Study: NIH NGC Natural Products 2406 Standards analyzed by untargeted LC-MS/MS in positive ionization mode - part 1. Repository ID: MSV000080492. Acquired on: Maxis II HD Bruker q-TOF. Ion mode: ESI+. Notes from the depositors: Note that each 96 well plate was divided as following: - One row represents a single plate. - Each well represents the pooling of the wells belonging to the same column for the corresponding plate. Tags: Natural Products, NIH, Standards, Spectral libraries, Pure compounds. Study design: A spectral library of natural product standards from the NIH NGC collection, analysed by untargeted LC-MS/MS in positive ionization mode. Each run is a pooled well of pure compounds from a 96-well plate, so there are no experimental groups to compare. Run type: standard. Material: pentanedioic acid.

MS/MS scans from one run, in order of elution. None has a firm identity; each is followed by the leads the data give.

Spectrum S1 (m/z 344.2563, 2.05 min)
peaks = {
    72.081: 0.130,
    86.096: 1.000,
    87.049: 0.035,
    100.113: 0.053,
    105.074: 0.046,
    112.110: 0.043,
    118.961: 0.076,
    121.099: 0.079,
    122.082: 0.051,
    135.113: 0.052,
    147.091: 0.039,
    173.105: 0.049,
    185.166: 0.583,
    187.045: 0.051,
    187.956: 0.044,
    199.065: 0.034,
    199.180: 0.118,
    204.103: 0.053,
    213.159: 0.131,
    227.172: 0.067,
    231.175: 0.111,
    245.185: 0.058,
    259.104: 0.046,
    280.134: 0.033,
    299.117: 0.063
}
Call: [M+H]+ of C17H33N3O4; a weak lead is Val-Leu-Ile, CCC(C)C(NC(=O)C(CC(C)C)NC(=O)C(N)C(C)C)C(=O)O or something close to it. Class: Polypeptides.
Assigned peaks: 72.081 C4H10N+; 86.096 C5H12N+; 100.113 C6H14N+; 112.110 C7H14N+; 121.099 C4H13N2O2+; 122.082 C4H12NO3+; 135.113 C5H15N2O2+; 185.166 C10H21N2O+; 199.180 C11H23N2O+; 213.159 C11H21N2O2+; 231.175 C16H23O+; 245.185 C12H25N2O3+

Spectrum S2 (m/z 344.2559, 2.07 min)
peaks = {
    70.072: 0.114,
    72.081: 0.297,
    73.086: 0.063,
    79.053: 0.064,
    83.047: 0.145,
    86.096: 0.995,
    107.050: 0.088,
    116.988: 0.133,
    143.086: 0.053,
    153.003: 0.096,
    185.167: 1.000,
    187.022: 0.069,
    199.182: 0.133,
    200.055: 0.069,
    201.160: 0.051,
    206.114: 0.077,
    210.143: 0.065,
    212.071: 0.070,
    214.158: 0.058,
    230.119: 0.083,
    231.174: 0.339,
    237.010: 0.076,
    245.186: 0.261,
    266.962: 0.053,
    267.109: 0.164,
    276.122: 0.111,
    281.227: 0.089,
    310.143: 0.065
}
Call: Ion C17H34N3O4+, likely [M+H]+ of C17H33N3O4; structure open. Class: Polypeptides. This scan alone may not settle the call.
Assigned peaks: 72.081 C4H10N+; 79.053 C6H7+; 86.096 C5H12N+; 107.050 C7H7O+; 143.086 C11H11+; 199.182 C11H23N2O+; 201.160 C10H21N2O2+; 206.114 C7H16N3O4+; 210.143 C7H20N3O4+; 214.158 C15H20N+; 231.174 C16H23O+; 245.186 C12H25N2O3+

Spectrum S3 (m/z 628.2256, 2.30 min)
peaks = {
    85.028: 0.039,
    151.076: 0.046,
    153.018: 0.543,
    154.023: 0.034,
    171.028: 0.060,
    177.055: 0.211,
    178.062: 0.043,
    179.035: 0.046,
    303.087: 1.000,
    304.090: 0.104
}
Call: [M+NH4]+ of C28H34O15; probably Hesperidin, COc1ccc(C2CC(=O)c3c(O)cc(OC4OC(COC5OC(C)C(O)C(O)C5O)C(O)C(O)C4O)cc3O2)cc1O or a near isomer.
Ranked candidates for C28H34O15 [M+NH4]+: 33% Hesperidin, COc1ccc(C2CC(=O)c3c(O)cc(OC4OC(COC5OC(C)C(O)C(O)C5O)C(O)C(O)C4O)cc3O2)cc1O; 11% Neohesperidin, COc1ccc(C2CC(=O)c3c(O)cc(OC4OC(CO)C(O)C(O)C4OC4OC(C)C(O)C(O)C4O)cc3O2)cc1O; 4% Clematin, COc1cc(C2CC(=O)c3c(O)cc(OC4OC(COC5OC(C)C(O)C(O)C5O)C(O)C(O)C4O)cc3O2)ccc1O; 52% none of these
Assigned peaks: 151.076 C9H11O2+; 153.018 C7H5O4+; 171.028 C7H7O5+; 177.055 C10H9O3+; 179.035 C9H7O4+; 303.087 C16H15O6+

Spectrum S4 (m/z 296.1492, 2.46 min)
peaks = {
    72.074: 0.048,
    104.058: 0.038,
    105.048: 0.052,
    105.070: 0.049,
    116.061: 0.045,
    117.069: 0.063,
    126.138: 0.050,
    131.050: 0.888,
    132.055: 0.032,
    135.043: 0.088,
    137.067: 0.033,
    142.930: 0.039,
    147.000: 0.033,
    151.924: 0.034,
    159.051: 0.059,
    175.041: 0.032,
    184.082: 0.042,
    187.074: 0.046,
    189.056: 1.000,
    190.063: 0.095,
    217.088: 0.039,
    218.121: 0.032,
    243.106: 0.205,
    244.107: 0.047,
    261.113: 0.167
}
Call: Ion C15H22NO5+, likely [M+NH4]+ of C15H18O5; structure open. Some main peaks are unassigned, so the spectrum may be mixed.

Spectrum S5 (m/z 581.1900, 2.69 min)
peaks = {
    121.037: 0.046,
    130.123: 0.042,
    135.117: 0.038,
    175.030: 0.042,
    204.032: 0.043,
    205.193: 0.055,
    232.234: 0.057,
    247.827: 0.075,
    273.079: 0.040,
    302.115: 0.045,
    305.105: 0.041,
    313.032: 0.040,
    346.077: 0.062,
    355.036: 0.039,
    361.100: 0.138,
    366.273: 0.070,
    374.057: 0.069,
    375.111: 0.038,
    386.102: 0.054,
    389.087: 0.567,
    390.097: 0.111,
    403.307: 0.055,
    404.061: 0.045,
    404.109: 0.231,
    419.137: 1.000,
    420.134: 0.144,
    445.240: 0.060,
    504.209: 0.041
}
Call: Ion C27H33O14+, likely [M+H]+ of C27H32O14; structure open.

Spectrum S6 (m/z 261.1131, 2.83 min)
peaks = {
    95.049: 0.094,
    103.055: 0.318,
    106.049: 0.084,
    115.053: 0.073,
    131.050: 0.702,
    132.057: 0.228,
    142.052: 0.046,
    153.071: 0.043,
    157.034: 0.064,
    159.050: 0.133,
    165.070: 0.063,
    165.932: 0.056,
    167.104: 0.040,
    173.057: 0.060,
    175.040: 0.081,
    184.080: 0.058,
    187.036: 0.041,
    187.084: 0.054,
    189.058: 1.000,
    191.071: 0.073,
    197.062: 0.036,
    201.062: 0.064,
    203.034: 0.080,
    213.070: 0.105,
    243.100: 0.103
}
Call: The ion is C15H17O4+. Class: Coumarins and derivatives.
Assigned peaks: 95.049 C6H7O+; 103.055 C8H7+; 115.053 C9H7+; 131.050 C9H7O+; 153.071 C12H9+; 165.070 C13H9+; 175.040 C10H7O3+; 191.071 C11H11O3+; 203.034 C11H7O4+; 243.100 C15H15O3+

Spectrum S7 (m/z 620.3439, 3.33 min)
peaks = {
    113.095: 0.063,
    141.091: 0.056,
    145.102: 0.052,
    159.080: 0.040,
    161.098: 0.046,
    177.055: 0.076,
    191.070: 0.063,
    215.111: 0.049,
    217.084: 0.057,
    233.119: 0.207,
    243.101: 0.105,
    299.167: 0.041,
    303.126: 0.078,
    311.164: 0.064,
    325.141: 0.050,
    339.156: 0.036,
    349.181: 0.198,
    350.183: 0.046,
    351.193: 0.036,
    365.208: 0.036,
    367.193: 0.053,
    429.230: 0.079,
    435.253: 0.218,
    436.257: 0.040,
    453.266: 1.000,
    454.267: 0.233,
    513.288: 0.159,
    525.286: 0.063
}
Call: Best ion formula, uncertain: C33H50NO10+.
Assigned peaks: 113.095 C7H13O+; 141.091 C8H13O2+; 145.102 C11H13+; 177.055 C10H9O3+; 191.070 C11H11O3+; 217.084 C13H13O3+; 233.119 C14H17O3+; 243.101 C15H15O3+; 311.164 C20H23O3+; 325.141 C20H21O4+; 429.230 C25H33O6+; 513.288 C30H41O7+; 525.286 C31H41O7+

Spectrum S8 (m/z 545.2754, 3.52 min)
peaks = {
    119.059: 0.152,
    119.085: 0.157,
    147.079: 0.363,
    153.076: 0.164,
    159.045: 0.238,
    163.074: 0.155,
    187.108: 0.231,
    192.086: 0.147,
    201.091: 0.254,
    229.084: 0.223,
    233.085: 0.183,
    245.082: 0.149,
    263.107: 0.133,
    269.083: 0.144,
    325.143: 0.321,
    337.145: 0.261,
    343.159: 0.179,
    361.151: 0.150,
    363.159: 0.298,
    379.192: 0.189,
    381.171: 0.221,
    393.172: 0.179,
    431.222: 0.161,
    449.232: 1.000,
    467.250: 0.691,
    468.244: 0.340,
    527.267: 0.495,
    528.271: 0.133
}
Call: Best ion formula, uncertain: C30H41O9+.
Assigned peaks: 119.085 C9H11+; 147.079 C10H11O+; 153.076 C5H13O5+; 159.045 C10H7O2+; 163.074 C10H11O2+; 201.091 C13H13O2+; 229.084 C14H13O3+; 245.082 C14H13O4+; 263.107 C18H15O2+; 269.083 C16H13O4+; 325.143 C20H21O4+; 337.145 C21H21O4+; 361.151 C16H25O9+; 381.171 C23H25O5+; 431.222 C28H31O4+; 449.232 C28H33O5+; 527.267 C30H39O8+

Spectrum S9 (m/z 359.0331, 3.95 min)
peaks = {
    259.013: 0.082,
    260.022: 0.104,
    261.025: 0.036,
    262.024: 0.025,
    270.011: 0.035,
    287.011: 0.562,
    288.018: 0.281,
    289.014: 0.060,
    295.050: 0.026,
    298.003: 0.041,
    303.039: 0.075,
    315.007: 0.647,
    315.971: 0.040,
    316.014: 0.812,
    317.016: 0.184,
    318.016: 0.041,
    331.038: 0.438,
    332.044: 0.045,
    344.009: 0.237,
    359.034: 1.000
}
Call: Ion C18H12ClO6+, likely [M+H]+ of C18H11ClO6; structure open. Class: Benzopyrans.
Ranked candidates for C18H11ClO6 [M+H]+: 31% COc1c(Cl)ccc2oc3cc4c(c(O)c3c(=O)c12)C1C=COC1O4; 69% none of these
Assigned peaks: 259.013 C14H8ClO3+; 287.011 C15H8ClO4+; 303.039 C16H12ClO4+; 315.007 C16H8ClO5+; 331.038 C17H12ClO5+; 359.034 C18H12ClO6+ precursor

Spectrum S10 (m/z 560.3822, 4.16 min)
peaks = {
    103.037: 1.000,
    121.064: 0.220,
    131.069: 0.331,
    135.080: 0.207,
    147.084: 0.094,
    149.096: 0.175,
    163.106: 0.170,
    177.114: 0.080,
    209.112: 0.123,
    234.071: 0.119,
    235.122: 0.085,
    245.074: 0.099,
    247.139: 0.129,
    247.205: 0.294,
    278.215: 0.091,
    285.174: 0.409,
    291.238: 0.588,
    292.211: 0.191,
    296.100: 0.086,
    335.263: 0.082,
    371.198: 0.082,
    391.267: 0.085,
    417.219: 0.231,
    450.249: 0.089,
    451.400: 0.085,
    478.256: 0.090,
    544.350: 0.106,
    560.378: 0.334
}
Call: The ion is C29H54NO9+. This scan alone may not settle the call.
Assigned peaks: 103.037 C4H7O3+; 121.064 C8H9O+; 131.069 C6H11O3+; 135.080 C9H11O+; 149.096 C10H13O+; 247.205 C17H27O+; 278.215 C17H28NO2+; 292.211 C14H30NO5+; 296.100 C10H18NO9+; 391.267 C20H39O7+; 544.350 C28H50NO9+; 560.378 C29H54NO9+ precursor

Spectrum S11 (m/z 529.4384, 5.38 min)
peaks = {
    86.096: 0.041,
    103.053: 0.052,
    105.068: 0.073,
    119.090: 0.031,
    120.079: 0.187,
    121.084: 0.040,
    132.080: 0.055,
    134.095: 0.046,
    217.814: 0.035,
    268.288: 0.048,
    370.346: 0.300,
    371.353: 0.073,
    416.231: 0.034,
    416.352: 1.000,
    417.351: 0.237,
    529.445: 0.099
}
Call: Best ion formula, uncertain: C33H57N2O3+.
Assigned peaks: 86.096 C5H12N+; 103.053 C8H7+; 132.080 C9H10N+; 134.095 C9H12N+; 370.346 C26H44N+; 416.352 C27H46NO2+

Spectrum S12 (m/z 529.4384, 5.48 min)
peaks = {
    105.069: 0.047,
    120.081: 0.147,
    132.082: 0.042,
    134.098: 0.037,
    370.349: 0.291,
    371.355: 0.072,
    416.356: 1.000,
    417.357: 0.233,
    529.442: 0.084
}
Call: Best ion formula, uncertain: C33H57N2O3+. Class: Carboxylic acids and derivatives.
Assigned peaks: 105.069 C8H9+; 120.081 C8H10N+; 132.082 C9H10N+; 370.349 C26H44N+; 416.356 C27H46NO2+; 529.442 C33H57N2O3+ precursor

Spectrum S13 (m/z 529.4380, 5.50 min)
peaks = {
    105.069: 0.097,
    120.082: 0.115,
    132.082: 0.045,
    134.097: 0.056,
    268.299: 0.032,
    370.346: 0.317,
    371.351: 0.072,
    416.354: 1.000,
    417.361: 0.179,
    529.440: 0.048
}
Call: Best ion formula, uncertain: C33H57N2O3+. Class: Carboxylic acids and derivatives.
Assigned peaks: 105.069 C8H9+; 120.082 C8H10N+; 132.082 C9H10N+; 134.097 C9H12N+; 370.346 C26H44N+; 416.354 C27H46NO2+; 529.440 C33H57N2O3+ precursor

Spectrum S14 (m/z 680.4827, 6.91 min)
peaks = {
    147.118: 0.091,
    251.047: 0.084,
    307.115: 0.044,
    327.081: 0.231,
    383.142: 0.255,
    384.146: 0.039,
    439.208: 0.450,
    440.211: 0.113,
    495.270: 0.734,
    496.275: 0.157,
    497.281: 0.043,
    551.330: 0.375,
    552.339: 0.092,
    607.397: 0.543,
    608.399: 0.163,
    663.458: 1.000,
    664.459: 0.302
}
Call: [M+NH4]+ of C42H63O4P, probably Tris(2,4-di-tert-butylphenyl)phosphate, CC(C)(C)c1ccc(OP(=O)(Oc2ccc(C(C)(C)C)cc2C(C)(C)C)Oc2ccc(C(C)(C)C)cc2C(C)(C)C)c(C(C)(C)C)c1. Class: Organic phosphoric acids and derivatives.
Ranked candidates for C42H63O4P [M+NH4]+: 84% Tris(2,4-di-tert-butylphenyl)phosphate, CC(C)(C)c1ccc(OP(=O)(Oc2ccc(C(C)(C)C)cc2C(C)(C)C)Oc2ccc(C(C)(C)C)cc2C(C)(C)C)c(C(C)(C)C)c1; 16% none of these
Assigned peaks: 147.118 C11H15+; 307.115 C23H15O+; 383.142 C22H24O4P+; 439.208 C26H32O4P+; 495.270 C30H40O4P+; 551.330 C34H48O4P+; 607.397 C38H56O4P+; 663.458 C42H64O4P+

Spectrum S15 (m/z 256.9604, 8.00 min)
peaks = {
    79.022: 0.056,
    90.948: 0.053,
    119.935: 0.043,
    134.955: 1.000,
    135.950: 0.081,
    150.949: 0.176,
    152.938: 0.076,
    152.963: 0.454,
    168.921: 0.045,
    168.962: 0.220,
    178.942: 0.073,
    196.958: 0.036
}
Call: Reads as inorganic or metal-containing ion.

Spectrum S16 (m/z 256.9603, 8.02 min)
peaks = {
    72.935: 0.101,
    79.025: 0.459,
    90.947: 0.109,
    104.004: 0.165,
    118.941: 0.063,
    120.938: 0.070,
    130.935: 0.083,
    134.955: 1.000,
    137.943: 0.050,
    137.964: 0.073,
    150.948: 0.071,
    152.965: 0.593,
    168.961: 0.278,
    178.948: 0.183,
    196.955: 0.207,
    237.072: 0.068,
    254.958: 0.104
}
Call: Reads as inorganic or metal-containing ion.
